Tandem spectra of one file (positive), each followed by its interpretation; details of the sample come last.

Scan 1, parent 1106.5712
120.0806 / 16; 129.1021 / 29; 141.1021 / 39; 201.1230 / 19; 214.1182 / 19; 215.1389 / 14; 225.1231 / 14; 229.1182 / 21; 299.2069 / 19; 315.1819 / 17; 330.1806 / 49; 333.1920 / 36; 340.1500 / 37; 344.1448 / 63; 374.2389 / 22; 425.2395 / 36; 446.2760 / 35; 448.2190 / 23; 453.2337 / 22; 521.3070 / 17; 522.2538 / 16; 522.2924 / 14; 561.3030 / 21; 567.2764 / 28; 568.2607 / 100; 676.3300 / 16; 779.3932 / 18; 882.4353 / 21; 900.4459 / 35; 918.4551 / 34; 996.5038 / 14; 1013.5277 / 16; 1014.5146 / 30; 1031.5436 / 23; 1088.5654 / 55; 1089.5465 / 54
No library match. Formula: undetermined. Mass differences fit NH3 to 1089.5465, C2H5NO2 to 1031.5436. Small ions: 120.0806 C8H10N+. RT = 3.7 min

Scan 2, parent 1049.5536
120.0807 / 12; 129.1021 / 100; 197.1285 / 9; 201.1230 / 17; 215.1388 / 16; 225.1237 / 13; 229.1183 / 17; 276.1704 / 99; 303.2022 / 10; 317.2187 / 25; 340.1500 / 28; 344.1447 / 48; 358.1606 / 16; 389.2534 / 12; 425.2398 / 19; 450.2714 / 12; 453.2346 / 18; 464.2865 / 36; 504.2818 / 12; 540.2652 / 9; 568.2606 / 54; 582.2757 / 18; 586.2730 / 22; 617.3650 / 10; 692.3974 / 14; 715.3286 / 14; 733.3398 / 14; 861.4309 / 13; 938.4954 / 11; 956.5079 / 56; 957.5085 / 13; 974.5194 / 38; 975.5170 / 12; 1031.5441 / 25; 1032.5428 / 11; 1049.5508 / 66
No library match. Formula: undetermined. Mass differences fit H2O to 1031.5441, C2H5NO2 to 974.5194. Small ions: 120.0807 C8H10N+. RT = 3.8 min

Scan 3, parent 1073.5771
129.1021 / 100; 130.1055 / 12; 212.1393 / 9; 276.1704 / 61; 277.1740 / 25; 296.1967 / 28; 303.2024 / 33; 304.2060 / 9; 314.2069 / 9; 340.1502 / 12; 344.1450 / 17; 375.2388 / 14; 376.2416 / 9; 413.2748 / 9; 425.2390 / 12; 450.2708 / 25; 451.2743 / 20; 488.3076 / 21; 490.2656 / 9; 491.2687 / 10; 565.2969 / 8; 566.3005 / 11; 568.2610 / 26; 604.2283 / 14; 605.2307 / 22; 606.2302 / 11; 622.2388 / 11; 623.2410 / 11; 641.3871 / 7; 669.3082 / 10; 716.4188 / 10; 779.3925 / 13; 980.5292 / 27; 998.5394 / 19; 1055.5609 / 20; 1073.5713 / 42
[2M+H]+ of C26H40N4O8; a weak lead is O=C(O)CCC(=O)NCCCCCN(O)C(=O)CCC(=O)NCCCCCN(O)C(=O)Cc1ccccc1 or something close to it. This ion alone may not settle the call. RT = 3.8 min.
Peaks:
- 129.1021: C6H13N2O+
- 212.1393: C10H18N3O2+
- 276.1704: C15H22N3O2+
- 296.1967: C15H26N3O3+
- 314.2069: C15H28N3O4+
- 980.5292: C50H74N7O13+ loss of C2H7NO3
- 998.5394: C50H76N7O14+ loss of C2H5NO2
- 1055.5609: C52H79N8O15+ loss of H2O
- 1073.5713: C52H81N8O16+ precursor

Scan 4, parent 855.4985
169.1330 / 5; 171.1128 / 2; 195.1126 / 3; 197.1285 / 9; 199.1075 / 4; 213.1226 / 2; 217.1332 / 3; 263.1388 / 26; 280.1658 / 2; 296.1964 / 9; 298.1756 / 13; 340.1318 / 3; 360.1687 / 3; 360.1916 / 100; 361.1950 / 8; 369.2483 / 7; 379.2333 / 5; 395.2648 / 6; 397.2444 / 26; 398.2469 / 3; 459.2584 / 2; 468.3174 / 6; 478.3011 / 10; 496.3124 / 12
[M+H]+ of C43H66N8O10; a weak lead is CC(C)C(NC(=O)C(NC(=O)C1CCCN1C(=O)C(N)C(C)O)C(C)C)C(=O)NC(C(=O)N1CCCC1C(=O)N1CCCC1C(=O)NC(Cc1ccccc1)C(=O)O)C(C)C or something close to it. Class: Polypeptides. RT = 3.8 min.
Possible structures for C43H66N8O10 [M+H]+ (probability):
- 0.62 CC(C)C(NC(=O)C(NC(=O)C1CCCN1C(=O)C(N)C(C)O)C(C)C)C(=O)NC(C(=O)N1CCCC1C(=O)N1CCCC1C(=O)NC(Cc1ccccc1)C(=O)O)C(C)C
- 0.38 none of these
Peaks:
- 169.1330: C9H17N2O+
- 197.1285: C10H17N2O2+
- 199.1075: C9H15N2O3+
- 263.1388: C14H19N2O3+
- 296.1964: C15H26N3O3+
- 298.1756: C14H24N3O4+

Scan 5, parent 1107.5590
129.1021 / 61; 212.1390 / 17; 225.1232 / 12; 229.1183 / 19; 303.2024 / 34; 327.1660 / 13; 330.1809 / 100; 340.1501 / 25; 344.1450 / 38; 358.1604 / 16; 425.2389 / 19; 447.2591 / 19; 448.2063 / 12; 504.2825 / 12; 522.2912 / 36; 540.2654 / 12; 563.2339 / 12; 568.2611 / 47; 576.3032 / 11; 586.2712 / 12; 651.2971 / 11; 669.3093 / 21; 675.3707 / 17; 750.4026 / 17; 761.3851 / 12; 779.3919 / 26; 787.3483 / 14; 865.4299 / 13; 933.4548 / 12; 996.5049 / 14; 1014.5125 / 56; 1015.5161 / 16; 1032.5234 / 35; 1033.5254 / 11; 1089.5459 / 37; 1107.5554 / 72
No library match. Formula: undetermined. Mass differences fit H2O to 1089.5459, C2H5NO2 to 1032.5234. RT = 3.8 min

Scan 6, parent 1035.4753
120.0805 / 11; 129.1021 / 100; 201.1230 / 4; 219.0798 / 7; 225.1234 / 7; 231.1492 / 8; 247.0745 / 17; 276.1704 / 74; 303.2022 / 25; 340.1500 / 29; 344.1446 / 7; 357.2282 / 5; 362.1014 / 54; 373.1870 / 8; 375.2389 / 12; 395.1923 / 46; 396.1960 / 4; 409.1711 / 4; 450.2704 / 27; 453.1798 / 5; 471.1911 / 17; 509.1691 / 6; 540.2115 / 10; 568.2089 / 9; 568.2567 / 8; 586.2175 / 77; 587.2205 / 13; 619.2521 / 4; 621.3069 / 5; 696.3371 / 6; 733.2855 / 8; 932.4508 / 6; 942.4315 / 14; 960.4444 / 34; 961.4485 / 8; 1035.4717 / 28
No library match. Formula: undetermined. Mass differences fit C2H5NO2 to 960.4444. Small ions: 120.0805 C8H10N+. RT = 3.8 min

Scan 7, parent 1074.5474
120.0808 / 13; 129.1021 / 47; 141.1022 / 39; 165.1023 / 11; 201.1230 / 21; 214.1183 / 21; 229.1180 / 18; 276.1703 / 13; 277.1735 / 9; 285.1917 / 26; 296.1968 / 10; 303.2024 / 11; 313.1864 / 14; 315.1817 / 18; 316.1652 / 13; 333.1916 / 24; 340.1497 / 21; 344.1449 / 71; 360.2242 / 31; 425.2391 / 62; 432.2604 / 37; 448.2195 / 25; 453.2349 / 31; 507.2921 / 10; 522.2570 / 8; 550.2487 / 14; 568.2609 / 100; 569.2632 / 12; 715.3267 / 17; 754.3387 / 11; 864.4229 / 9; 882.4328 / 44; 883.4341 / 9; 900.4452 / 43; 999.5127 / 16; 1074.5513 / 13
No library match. Formula: undetermined. Mass differences fit C2H5NO2 to 999.5127. Small ions: 120.0808 C8H10N+. RT = 3.9 min

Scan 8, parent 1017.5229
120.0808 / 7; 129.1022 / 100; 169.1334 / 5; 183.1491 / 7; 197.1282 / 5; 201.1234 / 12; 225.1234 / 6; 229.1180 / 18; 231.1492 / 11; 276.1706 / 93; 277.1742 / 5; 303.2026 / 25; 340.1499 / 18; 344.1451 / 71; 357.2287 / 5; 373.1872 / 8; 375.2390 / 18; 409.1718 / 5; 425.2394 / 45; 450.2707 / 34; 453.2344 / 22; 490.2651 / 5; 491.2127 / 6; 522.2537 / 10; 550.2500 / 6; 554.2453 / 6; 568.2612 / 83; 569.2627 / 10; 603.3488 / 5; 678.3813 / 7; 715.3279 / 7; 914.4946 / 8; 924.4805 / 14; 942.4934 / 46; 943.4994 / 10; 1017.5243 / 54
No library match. Formula: undetermined. Mass differences fit C2H5NO2 to 942.4934. Small ions: 120.0808 C8H10N+. RT = 3.9 min

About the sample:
Organism: Streptomyces sp.
Mass spectrometer: Q Exactive
Preparation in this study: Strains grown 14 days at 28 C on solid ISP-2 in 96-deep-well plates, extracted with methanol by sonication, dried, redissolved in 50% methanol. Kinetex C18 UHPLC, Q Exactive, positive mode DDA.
Medium: ISP-2 agar
Method: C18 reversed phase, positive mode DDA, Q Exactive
Time: 14 days
Extract: methanol
Material: culture extract
Dataset: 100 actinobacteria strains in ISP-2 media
